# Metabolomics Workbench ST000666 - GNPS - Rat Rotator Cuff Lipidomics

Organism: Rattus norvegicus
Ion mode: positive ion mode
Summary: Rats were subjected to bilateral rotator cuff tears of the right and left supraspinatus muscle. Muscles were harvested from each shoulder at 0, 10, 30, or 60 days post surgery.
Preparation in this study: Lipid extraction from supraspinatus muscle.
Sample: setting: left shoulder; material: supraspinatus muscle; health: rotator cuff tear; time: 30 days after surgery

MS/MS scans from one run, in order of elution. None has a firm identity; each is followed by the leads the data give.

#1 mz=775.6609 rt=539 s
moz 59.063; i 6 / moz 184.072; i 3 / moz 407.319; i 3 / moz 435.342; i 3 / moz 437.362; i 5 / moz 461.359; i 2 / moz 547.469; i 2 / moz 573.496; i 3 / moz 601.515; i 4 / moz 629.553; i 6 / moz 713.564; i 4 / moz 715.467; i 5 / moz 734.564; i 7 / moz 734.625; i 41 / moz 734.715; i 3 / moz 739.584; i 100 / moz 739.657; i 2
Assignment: Best ion formula, uncertain: C47H87N2O6+. Another ion of the same compound would help confirm this.

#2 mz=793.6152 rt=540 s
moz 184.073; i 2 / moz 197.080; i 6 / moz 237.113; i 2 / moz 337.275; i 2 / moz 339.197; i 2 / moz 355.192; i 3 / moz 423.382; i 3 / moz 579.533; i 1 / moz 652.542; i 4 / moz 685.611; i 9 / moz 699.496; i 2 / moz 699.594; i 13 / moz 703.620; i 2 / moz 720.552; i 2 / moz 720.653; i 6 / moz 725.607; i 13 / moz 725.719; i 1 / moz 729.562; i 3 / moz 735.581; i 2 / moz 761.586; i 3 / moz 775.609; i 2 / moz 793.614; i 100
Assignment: Neutral losses: CH4O to 761.586.

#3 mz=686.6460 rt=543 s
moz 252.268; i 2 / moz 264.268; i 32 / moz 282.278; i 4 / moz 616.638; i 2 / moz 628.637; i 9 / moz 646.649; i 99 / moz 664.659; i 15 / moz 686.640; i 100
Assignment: Tentatively the lipid Cer 43:1;O2 (C43H85NO3, [M+Na]+). Another ion of the same compound would help confirm this. Confidence 0.54.
Assigned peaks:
  282.278 C18H36NO+
  686.640 C43H85NNaO3+ precursor

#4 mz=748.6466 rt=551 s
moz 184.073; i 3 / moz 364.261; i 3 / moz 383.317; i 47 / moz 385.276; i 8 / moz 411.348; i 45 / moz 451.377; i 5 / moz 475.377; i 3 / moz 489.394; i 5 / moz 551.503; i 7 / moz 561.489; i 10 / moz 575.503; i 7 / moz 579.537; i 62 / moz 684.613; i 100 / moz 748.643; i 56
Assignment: Best ion formula, uncertain: C46H86NO6+. Confidence 0.54.
Assigned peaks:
  383.317 C23H43O4+
  411.348 C25H47O4+
  451.377 C28H51O4+
  489.394 C31H53O4+
  551.503 C35H67O4+
  561.489 C36H65O4+
  575.503 C37H67O4+
  579.537 C37H71O4+
  684.613 C41H82NO6+
  748.643 C46H86NO6+ precursor

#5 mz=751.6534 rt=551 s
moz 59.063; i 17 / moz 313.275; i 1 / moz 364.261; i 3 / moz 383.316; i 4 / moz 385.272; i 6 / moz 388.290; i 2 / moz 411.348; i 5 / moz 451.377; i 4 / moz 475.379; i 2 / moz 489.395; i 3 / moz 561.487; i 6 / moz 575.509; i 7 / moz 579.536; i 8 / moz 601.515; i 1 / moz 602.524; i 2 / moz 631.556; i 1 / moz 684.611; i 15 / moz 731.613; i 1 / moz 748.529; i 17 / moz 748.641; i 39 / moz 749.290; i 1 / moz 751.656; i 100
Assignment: Best ion formula, uncertain: C45H87N2O6+. Another ion of the same compound would help confirm this.

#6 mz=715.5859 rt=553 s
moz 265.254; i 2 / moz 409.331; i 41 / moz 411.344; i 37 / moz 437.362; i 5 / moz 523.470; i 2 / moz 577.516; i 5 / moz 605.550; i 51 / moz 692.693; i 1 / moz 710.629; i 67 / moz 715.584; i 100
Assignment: Composition C43H80NaO6+; not identified further. Class: Glycerolipids. Confidence 0.90.
Assigned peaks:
  411.344 C23H48NaO4+
  577.516 C35H70NaO4+
  715.584 C43H80NaO6+ precursor

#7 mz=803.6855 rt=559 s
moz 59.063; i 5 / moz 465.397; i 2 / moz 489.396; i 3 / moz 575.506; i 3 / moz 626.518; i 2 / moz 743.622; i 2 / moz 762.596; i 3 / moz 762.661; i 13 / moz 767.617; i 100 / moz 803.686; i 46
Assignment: Best ion formula, uncertain: C49H91N2O6+. Another ion of the same compound would help confirm this. Some main peaks are unassigned, so the spectrum may be mixed.

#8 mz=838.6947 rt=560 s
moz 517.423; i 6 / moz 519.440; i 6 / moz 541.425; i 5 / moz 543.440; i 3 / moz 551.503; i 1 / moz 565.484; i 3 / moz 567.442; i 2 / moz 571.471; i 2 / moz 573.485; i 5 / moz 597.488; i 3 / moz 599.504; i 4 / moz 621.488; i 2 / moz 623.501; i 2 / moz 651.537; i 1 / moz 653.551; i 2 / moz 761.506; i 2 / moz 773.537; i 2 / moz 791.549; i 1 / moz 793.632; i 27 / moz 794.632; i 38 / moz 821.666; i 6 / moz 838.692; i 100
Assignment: Best ion formula, uncertain: C53H92NO6+. Class: Glycerolipids. Confidence 0.80.
Assigned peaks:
  517.423 C33H57O4+
  519.440 C33H59O4+
  541.425 C35H57O4+
  543.440 C35H59O4+
  565.484 C35H65O5+
  567.442 C37H59O4+
  571.471 C37H63O4+
  597.488 C39H65O4+
  599.504 C39H67O4+
  621.488 C41H65O4+
  623.501 C41H67O4+
  653.551 C43H73O4+
  793.632 C51H85O6+
  794.632 C50H84NO6+
  821.666 C53H89O6+
  838.692 C53H92NO6+ precursor

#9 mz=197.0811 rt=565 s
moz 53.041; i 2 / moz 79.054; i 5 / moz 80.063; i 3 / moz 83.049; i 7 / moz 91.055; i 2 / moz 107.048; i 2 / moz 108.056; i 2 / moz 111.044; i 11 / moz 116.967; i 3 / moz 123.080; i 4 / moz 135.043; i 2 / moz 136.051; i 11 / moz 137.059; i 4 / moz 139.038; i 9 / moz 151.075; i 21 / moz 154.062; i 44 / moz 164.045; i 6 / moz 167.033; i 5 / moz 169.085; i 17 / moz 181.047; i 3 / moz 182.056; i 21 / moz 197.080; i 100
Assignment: Best ion formula, uncertain: C10H13O4+. This spectrum alone may not be enough to confirm it.

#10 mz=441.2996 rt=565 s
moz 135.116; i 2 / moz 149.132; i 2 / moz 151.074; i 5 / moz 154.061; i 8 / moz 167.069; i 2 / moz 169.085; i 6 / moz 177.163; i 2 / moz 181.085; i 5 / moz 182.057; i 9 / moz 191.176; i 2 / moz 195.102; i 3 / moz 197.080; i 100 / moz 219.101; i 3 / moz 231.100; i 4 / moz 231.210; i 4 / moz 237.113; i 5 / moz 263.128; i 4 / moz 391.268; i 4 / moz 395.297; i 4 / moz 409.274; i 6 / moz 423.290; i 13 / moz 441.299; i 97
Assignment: Best ion formula, uncertain: C28H41O4+. Confidence 0.53.
Assigned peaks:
  169.085 C9H13O3+
  197.080 C10H13O4+
  237.113 C13H17O4+
  409.274 C27H37O3+
  423.290 C28H39O3+
  441.299 C28H41O4+ precursor
Ranked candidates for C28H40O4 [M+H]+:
  0.30 CCCCCC=CCC=CCC=CCC=CCCCC1=C(C)C(=O)C(OC)=C(OC)C1=O
  0.70 something else

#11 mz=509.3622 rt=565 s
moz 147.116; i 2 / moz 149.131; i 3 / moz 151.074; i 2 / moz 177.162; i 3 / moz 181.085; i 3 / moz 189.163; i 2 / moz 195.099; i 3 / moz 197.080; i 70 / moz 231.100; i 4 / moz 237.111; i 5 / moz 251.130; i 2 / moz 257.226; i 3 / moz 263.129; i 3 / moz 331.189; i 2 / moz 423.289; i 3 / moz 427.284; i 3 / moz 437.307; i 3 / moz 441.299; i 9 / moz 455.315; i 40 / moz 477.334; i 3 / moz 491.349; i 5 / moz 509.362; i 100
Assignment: Neutral losses: C5H8 to 441.299. Candidate ion formulas, none certain: C31H50NaO4+ (score 0.08, explains 100%).

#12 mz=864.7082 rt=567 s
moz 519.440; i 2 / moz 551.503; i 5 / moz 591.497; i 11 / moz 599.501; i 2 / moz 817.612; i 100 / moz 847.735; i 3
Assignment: Composition C55H94NO6+; not identified further. Some main peaks are unassigned, so the spectrum may be mixed.

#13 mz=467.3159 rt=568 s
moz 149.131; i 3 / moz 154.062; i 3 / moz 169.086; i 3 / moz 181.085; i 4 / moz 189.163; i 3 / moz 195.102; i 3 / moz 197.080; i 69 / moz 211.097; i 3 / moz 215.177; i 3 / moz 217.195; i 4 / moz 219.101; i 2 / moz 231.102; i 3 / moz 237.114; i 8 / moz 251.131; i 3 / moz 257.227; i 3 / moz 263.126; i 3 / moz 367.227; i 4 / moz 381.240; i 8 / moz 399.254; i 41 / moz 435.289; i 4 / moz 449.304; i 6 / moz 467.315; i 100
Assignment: Best ion formula, uncertain: C30H43O4+. Confidence 0.53.
Assigned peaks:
  195.102 C11H15O3+
  197.080 C10H13O4+
  217.195 C16H25+
  231.102 C14H15O3+
  367.227 C24H31O3+
  399.254 C25H35O4+
  435.289 C29H39O3+
  449.304 C30H41O3+
  467.315 C30H43O4+ precursor

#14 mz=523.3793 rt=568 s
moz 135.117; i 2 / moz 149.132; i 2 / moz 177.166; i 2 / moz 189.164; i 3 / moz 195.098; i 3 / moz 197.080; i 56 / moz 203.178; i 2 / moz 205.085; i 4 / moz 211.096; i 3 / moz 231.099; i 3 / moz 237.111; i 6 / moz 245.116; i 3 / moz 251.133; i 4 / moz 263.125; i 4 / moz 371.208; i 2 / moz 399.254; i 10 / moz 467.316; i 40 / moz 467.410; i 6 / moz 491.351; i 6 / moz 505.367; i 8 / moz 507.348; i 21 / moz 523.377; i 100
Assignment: Neutral losses: H2O to 505.367, CH4O to 491.351, C4H8 to 467.316.

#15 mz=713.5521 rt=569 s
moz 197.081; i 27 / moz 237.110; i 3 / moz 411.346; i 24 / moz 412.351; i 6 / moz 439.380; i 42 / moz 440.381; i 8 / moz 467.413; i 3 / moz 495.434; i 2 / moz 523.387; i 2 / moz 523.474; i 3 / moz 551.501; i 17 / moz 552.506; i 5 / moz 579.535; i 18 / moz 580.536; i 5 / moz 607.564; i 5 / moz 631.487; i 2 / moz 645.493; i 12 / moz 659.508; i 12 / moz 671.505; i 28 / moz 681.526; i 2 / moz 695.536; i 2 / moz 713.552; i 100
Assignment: Neutral losses: C3H6 to 671.505, C6H10O5 to 551.501.

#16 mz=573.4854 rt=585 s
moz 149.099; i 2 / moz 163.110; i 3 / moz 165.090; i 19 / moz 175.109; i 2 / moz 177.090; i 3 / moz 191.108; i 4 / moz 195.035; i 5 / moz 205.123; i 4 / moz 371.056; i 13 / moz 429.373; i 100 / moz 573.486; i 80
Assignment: Candidate ion formulas, none certain: C32H65N2O6+ (score 0.27, explains 52%).

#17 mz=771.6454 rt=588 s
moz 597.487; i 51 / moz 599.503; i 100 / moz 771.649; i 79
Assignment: Best ion formula, uncertain: C47H88NaO6+.
Assigned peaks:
  597.487 C37H66NaO4+
  599.503 C37H68NaO4+
  771.649 C47H88NaO6+ precursor

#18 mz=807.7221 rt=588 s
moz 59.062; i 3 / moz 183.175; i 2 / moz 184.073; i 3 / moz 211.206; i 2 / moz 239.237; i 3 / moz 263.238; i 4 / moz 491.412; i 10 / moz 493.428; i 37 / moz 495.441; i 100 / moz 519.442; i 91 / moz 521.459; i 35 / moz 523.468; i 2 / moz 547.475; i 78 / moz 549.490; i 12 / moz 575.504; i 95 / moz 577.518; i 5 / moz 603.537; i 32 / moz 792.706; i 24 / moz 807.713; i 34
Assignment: Best ion formula, uncertain: C49H95N2O6+. Another ion of the same compound would help confirm this. Confidence 0.52.
Assigned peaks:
  263.238 C18H31O+
  491.412 C31H55O4+
  493.428 C31H57O4+
  495.441 C31H59O4+
  519.442 C33H59O4+
  521.459 C33H61O4+
  547.475 C35H63O4+
  549.490 C35H65O4+
  575.504 C37H67O4+
  603.537 C39H71O4+
  807.713 C49H95N2O6+ precursor

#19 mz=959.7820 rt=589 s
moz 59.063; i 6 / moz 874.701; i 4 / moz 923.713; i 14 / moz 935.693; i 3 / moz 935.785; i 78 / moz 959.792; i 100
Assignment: Composition C61H103N2O6+; not identified further. Another ion of the same compound would help confirm this.

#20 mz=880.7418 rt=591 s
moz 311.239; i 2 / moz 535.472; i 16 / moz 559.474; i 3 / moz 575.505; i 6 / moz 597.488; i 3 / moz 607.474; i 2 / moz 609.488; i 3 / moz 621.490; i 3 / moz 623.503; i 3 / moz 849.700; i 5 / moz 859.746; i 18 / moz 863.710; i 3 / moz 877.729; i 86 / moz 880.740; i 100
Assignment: Composition C56H98NO6+; not identified further.

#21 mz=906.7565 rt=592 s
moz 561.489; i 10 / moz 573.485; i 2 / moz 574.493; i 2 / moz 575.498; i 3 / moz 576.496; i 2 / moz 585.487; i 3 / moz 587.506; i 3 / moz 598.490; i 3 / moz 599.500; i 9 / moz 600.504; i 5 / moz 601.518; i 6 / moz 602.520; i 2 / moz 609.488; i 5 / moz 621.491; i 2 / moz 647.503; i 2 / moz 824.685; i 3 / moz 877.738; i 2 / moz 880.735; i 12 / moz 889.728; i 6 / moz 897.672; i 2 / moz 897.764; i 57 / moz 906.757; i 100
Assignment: Best ion formula, uncertain: C58H100NO6+.

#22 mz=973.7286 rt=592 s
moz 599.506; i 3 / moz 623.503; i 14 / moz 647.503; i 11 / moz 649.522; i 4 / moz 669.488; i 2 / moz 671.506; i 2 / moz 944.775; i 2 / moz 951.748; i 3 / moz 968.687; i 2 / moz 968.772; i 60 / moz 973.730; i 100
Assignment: Composition C63H98NaO6+; not identified further. Another ion of the same compound would help confirm this.
